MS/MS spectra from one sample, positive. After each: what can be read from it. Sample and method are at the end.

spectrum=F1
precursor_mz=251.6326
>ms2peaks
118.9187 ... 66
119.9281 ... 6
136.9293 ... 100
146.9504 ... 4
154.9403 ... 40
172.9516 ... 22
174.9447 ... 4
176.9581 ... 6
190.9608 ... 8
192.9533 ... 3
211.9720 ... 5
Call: Reads as inorganic or metal-containing ion. (p = 0.80). RT 6.7 min.

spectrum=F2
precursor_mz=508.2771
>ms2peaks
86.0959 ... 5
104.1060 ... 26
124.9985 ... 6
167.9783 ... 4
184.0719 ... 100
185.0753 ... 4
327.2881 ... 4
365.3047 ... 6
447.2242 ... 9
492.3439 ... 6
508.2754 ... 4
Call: Low-mass fragments fit 104.1060 C5H14NO+, 86.0959 C5H12N+. RT 6.7 min.

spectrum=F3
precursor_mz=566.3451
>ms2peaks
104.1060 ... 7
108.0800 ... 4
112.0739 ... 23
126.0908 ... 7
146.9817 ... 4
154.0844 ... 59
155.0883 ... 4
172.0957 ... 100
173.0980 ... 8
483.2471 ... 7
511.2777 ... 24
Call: Low-mass fragments fit 172.0957 C8H14NO3+, 126.0908 C7H12NO+, 104.1060 C5H14NO+. RT 6.8 min.

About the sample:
Source: Mus musculus
Instrument: maXis
Preparation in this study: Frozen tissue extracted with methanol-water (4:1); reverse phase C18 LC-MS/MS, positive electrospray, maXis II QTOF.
Run details: sex: male; material: small intestine; latitude and longitude as deposited: 32.88 N, 117.23 W; method: C18 reverse phase, ESI positive, maXis II; medium: protein restricted; extract: methanol-water (4:1); treatment: gavage of labeled Tyr-CA
Project: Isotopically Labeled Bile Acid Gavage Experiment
Tags: bile acids, stable isotope labeling
MassIVE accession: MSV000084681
